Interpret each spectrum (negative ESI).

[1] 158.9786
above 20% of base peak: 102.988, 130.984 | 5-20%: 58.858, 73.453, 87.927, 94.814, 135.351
Reads as magnesium adduct ion (MgC3H3O6-). This scan alone may not settle the call. tR 705 s. Collision energy 40.

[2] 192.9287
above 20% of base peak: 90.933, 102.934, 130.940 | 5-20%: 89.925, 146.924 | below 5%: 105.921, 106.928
Likely inorganic or metal-containing ion. tR 707 s. Collision energy 40.

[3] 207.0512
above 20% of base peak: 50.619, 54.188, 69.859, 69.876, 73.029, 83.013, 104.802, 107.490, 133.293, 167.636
Composition C7H11O7-; not identified further. This scan alone may not settle the call. Much of the strong signal is not assigned to this ion. tR 707 s. Collision energy 40.

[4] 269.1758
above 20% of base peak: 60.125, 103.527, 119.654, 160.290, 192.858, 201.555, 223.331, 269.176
Composition C15H25O4-; not identified further. This scan alone may not settle the call. Much of the strong signal is not assigned to this ion. tR 708 s. Collision energy 40.

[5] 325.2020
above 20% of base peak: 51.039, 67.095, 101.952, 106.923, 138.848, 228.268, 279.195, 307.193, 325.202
Composition C18H29O5-; not identified further. tR 709 s. Collision energy 40.

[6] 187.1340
above 20% of base peak: 141.128 [C9H17O- (loss of CH2O2)], 187.134 [C10H19O3- (precursor)] | 5-20%: 54.444, 73.546, 87.418, 106.326, 112.666, 125.098 [C8H13O- (loss of C2H6O2)], 170.720
Composition C10H19O3-; not identified further. tR 710 s. Collision energy 40.

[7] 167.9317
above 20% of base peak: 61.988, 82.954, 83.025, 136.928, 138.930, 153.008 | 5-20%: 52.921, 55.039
Likely inorganic or metal-containing ion. The spectrum may be mixed. tR 711 s. Collision energy 40.

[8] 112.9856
above 20% of base peak: 68.995 [CF3- (loss of CO2)] | below 5%: 112.985 [C2F3O2- (precursor)]
Likely Trifluoroacetic acid, O=C(O)C(F)(F)F (C2HF3O2, [M-H]-). tR 712 s. Collision energy 40.
Possible structures for C2HF3O2 [M-H]- (probability): 0.81 Trifluoroacetic acid, O=C(O)C(F)(F)F | 0.19 other

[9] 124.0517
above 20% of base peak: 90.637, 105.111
Composition C5H6N3O-; not identified further. This scan alone may not settle the call. tR 712 s. Collision energy 40.

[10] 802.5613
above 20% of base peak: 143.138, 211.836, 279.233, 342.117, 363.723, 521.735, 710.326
A weak lead: PC 34:2, C42H80NO8P, [M+HCOO]-. Much of the strong signal is not assigned to this ion. tR 712 s. Collision energy 40.

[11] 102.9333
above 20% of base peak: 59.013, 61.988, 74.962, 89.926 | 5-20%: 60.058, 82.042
Likely inorganic or metal-containing ion. The spectrum may be mixed. tR 715 s. Collision energy 40.

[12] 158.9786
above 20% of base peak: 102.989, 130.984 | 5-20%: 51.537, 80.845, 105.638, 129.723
Reads as magnesium adduct ion (MgC3H3O6-). This scan alone may not settle the call. tR 717 s. Collision energy 40.

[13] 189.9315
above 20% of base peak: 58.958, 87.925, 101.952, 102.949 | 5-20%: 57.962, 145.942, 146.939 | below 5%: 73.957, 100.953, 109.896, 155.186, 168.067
Likely inorganic or metal-containing ion. tR 717 s. Collision energy 40.

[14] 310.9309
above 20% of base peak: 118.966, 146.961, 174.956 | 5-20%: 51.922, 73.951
Likely inorganic or metal-containing ion. This scan alone may not settle the call. tR 717 s. Collision energy 40.

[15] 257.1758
above 20% of base peak: 195.175 [C13H23O- (loss of CH2O3)], 257.177 [C14H25O4- (precursor)] | 5-20%: 51.999, 57.034 [C3H5O-], 73.011, 78.085, 101.952, 221.844, 233.109, 239.164
C14H25O4-; most likely C14H26O4 as [M-H]-. No structure assigned. This scan alone may not settle the call. tR 718 s. Collision energy 40.
Possible structures for C14H26O4 [M-H]- (probability): 0.27 Tetradecanedioic acid, O=C(O)CCCCCCCCCCCCC(=O)O | 0.73 other

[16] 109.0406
above 20% of base peak: 56.531, 67.030 [C3H3N2- (loss of C2H2O)], 81.278, 82.029 [C4H4NO- (loss of HCN)], 93.259, 109.041 [C5H5N2O- (precursor)]
C5H5N2O-; most likely C5H6N2O as [M-H]-. No structure assigned. tR 719 s. Collision energy 40.
Possible structures for C5H6N2O [M-H]- (probability): 0.31 N-[(Z)-2-cyanoethenyl]acetamide, CC(=O)NC=CC#N | 0.12 N-(1-cyanoethenyl)acetamide, C=C(C#N)NC(C)=O | 0.04 1-Acetylimidazole, CC(=O)n1ccnc1 | 0.53 other

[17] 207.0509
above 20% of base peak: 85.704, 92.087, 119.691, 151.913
Composition C7H11O7-; not identified further. This scan alone may not settle the call. Much of the strong signal is not assigned to this ion. tR 721 s. Collision energy 40.

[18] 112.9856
above 20% of base peak: 68.995 [CF3- (loss of CO2)] | below 5%: 112.986 [C2F3O2- (precursor)]
Likely Trifluoroacetic acid, O=C(O)C(F)(F)F (C2HF3O2, [M-H]-). This scan alone may not settle the call. tR 722 s. Collision energy 40.
Possible structures for C2HF3O2 [M-H]- (probability): 0.77 Trifluoroacetic acid, O=C(O)C(F)(F)F | 0.23 other

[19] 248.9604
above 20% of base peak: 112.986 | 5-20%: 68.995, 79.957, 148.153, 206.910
Likely inorganic or metal-containing ion. This scan alone may not settle the call. tR 723 s. Collision energy 40.

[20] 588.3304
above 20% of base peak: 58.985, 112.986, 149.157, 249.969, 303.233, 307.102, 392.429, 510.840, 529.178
Probably LPC 20:4, C28H50NO7P, as [M+HCOO]-. Much of the strong signal is not assigned to this ion. tR 723 s. Collision energy 40.

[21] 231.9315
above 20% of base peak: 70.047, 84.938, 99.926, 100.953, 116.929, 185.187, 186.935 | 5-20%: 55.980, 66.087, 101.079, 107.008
Likely inorganic or metal-containing ion. tR 723 s. Collision energy 40.

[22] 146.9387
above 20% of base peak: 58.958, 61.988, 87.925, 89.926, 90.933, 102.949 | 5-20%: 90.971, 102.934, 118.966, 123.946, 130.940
Likely inorganic or metal-containing ion. The spectrum may be mixed. tR 723 s. Collision energy 40.

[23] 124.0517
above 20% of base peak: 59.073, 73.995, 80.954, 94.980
Ion formula probably C5H6N3O-. tR 724 s. Collision energy 40.

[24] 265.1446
above 20% of base peak: 191.144 [C13H19O- (loss of C2H2O3)], 265.145 [C15H21O4- (precursor)] | 5-20%: 203.145 [C14H19O- (loss of CH2O3)], 237.776, 247.134 [C15H19O3- (loss of H2O)], 260.312
C15H21O4-; most likely C15H22O4 as [M-H]-. No structure assigned. tR 725 s. Collision energy 40.

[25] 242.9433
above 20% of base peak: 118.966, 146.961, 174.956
Likely inorganic or metal-containing ion. This scan alone may not settle the call. tR 727 s. Collision energy 40.

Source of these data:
Species: Canis lupus familiaris
Instrument: Thermo Q Exactive Orbitrap
Run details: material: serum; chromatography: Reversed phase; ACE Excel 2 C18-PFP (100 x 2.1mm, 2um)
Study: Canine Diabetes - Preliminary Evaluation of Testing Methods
